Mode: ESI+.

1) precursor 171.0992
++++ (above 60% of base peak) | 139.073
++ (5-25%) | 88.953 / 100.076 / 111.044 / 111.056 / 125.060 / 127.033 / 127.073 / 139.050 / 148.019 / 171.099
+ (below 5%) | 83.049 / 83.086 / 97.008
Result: Neutral losses: CH4O to 139.073. [M+H]+ of C5H10N6O; a weak lead is 2-N-(methoxymethyl)-1,3,5-triazine-2,4,6-triamine, COCNc1nc(N)nc(N)n1 or something close to it. Retention time: 0.9 min.
Candidates for C5H10N6O [M+H]+, with the chance of each: 2-N-(methoxymethyl)-1,3,5-triazine-2,4,6-triamine, COCNc1nc(N)nc(N)n1 (37%); something else (63%)

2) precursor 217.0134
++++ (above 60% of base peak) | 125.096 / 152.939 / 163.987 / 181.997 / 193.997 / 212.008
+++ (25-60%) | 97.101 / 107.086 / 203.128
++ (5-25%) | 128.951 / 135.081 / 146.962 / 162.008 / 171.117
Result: Formula: undetermined. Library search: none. Retention time: 0.8 min.

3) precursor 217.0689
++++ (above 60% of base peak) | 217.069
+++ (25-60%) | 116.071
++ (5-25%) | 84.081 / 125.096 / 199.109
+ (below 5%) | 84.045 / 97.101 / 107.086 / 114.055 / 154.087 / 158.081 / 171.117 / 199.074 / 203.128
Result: Small ions: 114.055 C5H8NO2+, 84.045 C4H6NO+. Formula: undetermined. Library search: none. Retention time: 0.9 min.

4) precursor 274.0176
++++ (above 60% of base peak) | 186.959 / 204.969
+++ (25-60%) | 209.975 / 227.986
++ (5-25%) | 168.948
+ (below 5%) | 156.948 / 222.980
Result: Likely inorganic or metal-containing ion. Retention time: 0.8 min.

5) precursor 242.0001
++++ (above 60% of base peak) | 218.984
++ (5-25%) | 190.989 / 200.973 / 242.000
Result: Likely inorganic or metal-containing ion. Retention time: 0.6 min.

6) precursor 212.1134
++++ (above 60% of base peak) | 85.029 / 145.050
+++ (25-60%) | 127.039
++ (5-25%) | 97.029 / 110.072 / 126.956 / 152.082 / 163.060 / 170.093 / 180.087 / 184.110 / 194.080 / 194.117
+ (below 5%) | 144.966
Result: Small ions: 170.093 C7H12N3O2+, 152.082 C7H10N3O+, 110.072 C5H8N3+. Formula: undetermined. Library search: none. Retention time: 0.9 min.

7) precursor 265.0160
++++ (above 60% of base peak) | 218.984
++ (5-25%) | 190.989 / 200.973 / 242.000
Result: Likely metal adduct ion. Retention time: 0.6 min.

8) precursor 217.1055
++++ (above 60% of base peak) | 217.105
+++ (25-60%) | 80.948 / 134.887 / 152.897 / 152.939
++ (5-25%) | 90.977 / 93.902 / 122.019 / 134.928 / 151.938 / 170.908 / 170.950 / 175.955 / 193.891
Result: Likely inorganic or metal-containing ion. This scan alone may not settle the call. Retention time: 0.6 min.

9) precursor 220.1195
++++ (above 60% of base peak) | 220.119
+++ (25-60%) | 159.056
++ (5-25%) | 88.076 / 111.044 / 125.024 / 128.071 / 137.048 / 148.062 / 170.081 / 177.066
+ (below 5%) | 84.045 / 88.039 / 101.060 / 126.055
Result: Neutral losses: C5H8O4 to 88.076. Fragment formulas: 170.081 C8H12NO3+, 128.071 C6H10NO2+, 126.055 C6H8NO2+, 125.024 C6H5O3+, 111.044 C6H7O2+, 88.076 C4H10NO+. Composition C9H18NO5+; not identified further. Retention time: 0.9 min.

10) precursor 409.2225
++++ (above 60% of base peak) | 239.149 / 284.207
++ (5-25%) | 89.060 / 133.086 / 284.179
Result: Small ions: 89.060 C4H9O2+. Formula: undetermined. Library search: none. Retention time: 0.8 min.

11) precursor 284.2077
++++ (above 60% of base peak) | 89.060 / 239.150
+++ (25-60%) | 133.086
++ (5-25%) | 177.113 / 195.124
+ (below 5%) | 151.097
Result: Neutral losses: C2H7N to 239.150. Assigned ions: 239.150 C10H23O6+, 89.060 C4H9O2+. [M+NH4]+ of C12H26O6; best candidate, uncertain: 3,6,9,12,15-Pentaoxaheptadecan-1-ol, CCOCCOCCOCCOCCOCCO. Likely class: Organooxygen compounds. Retention time: 0.7 min.
Candidates for C12H26O6 [M+NH4]+, with the chance of each: 3,6,9,12,15-Pentaoxaheptadecan-1-ol, CCOCCOCCOCCOCCOCCO (55%); something else (45%)

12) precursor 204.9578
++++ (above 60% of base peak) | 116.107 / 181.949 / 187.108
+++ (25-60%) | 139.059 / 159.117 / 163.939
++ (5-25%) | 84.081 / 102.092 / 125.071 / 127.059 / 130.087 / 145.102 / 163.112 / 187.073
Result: Likely inorganic or metal-containing ion. This scan alone may not settle the call. Retention time: 0.6 min.

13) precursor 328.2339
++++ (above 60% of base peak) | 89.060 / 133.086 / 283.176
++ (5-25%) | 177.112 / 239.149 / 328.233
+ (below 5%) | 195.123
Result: Neutral losses: C2H7N to 283.176. Peaks explained: 283.176 C12H27O7+, 177.112 C8H17O4+, 89.060 C4H9O2+. [M+NH4]+ of C14H30O7; best candidate, uncertain: CCOCCOCCOCCOCCOCCOCCO. Likely class: Organooxygen compounds. Retention time: 0.7 min.
Candidates for C14H30O7 [M+NH4]+, with the chance of each: CCOCCOCCOCCOCCOCCOCCO (63%); something else (37%)

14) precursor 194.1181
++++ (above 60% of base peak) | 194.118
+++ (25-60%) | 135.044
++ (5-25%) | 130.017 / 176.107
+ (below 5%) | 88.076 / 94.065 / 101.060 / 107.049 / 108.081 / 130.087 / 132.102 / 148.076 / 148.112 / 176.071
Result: Neutral losses: H2O to 176.107, C3H9N to 135.044. Peaks explained: 176.107 C11H14NO+, 135.044 C8H7O2+, 130.087 C6H12NO2+, 107.049 C7H7O+, 94.065 C6H8N+, 88.076 C4H10NO+. Ion C11H16NO2+, likely [M+H]+ of C11H15NO2; structure open. Retention time: 0.7 min.

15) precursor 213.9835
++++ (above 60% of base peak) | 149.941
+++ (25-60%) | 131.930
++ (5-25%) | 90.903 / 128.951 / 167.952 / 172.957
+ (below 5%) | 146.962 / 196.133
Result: Likely inorganic or metal-containing ion. Retention time: 0.7 min.

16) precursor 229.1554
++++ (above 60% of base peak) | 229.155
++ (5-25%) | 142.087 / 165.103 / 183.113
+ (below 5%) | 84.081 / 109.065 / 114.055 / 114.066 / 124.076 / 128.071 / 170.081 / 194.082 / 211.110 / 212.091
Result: Neutral losses: C2H6O to 183.113, C3H9N to 170.081. Ion C11H21N2O3+, likely [M+H]+ of C11H20N2O3; structure open. This scan alone may not settle the call. Retention time: 1.0 min.

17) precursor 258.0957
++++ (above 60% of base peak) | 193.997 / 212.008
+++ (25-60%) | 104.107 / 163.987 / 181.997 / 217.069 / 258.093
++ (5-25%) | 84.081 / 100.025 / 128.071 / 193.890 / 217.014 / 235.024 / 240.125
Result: Small ions: 128.071 C6H10NO2+, 104.107 C5H14NO+, 84.081 C5H10N+. Formula: undetermined. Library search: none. Retention time: 0.7 min.

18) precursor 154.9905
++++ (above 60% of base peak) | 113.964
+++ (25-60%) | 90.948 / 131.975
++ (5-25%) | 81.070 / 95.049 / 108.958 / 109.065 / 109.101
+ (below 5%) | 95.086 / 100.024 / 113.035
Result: Probably not a sample metabolite as such: iron adduct ion, FeC4H7N2O+. Retention time: 0.9 min.

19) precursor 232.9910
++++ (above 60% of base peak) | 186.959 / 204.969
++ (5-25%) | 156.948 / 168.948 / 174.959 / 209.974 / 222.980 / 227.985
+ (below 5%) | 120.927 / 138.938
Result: Likely inorganic or metal-containing ion. Retention time: 0.8 min.

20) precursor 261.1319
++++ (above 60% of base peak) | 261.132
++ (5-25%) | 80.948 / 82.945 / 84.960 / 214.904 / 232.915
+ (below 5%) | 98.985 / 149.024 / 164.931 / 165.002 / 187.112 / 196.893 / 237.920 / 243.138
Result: Likely inorganic or metal-containing ion. Retention time: 0.6 min.

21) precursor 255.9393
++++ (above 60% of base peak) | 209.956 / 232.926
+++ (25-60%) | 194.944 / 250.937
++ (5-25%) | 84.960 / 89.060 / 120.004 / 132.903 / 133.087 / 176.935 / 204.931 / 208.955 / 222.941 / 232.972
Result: Likely inorganic or metal-containing ion. Retention time: 0.6 min.

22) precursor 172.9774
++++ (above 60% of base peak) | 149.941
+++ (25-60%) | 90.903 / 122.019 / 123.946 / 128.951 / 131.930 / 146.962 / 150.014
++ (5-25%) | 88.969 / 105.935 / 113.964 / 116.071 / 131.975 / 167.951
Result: Likely inorganic or metal-containing ion. Retention time: 0.8 min.

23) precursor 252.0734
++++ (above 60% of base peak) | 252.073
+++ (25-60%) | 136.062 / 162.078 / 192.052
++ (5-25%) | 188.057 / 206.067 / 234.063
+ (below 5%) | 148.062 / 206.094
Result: Neutral losses: H2O to 234.063, CH2O2 to 206.067, C2H4O2 to 192.052, CH2O2 + H2O to 188.057. Main product ions: 192.052 C7H6N5O2+, 162.078 C7H8N5+, 136.062 C5H6N5+. Likely 2-(9H-purin-6-ylamino)butanedioic acid, O=C(O)CC(Nc1ncnc2[nH]cnc12)C(=O)O (C9H9N5O4, [M+H]+). Likely class: Carboxylic acids and derivatives. Retention time: 1.0 min.
Candidates for C9H9N5O4 [M+H]+, with the chance of each: 2-(9H-purin-6-ylamino)butanedioic acid, O=C(O)CC(Nc1ncnc2[nH]cnc12)C(=O)O (70%); something else (30%)

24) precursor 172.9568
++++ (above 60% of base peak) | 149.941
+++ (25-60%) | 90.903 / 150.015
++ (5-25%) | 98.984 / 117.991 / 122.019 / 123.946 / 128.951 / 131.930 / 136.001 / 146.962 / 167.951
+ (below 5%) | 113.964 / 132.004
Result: Likely inorganic or metal-containing ion. Retention time: 0.8 min.

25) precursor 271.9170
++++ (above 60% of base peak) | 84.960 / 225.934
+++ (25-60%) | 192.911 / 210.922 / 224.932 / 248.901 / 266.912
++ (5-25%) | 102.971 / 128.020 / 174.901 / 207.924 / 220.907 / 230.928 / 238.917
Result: Likely inorganic or metal-containing ion. Retention time: 0.6 min.

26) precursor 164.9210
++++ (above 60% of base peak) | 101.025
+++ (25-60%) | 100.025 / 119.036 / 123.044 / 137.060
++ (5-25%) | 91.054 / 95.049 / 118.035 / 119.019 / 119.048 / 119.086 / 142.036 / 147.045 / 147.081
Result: Formula: undetermined. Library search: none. Retention time: 0.7 min.

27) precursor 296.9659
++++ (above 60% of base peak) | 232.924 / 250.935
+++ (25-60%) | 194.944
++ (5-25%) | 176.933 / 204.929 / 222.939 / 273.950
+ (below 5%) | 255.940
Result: Likely inorganic or metal-containing ion. Retention time: 0.6 min.

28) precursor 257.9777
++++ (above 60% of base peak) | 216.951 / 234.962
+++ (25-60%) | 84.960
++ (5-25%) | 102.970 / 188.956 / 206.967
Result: Likely inorganic or metal-containing ion. Retention time: 0.6 min.

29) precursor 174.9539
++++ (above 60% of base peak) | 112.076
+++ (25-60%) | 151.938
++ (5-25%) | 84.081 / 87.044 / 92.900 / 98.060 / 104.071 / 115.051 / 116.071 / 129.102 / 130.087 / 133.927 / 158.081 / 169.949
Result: Likely inorganic or metal-containing ion. This scan alone may not settle the call. Retention time: 0.7 min.

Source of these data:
Source given for the study: environmental samples
MS platform: Q Exactive
Study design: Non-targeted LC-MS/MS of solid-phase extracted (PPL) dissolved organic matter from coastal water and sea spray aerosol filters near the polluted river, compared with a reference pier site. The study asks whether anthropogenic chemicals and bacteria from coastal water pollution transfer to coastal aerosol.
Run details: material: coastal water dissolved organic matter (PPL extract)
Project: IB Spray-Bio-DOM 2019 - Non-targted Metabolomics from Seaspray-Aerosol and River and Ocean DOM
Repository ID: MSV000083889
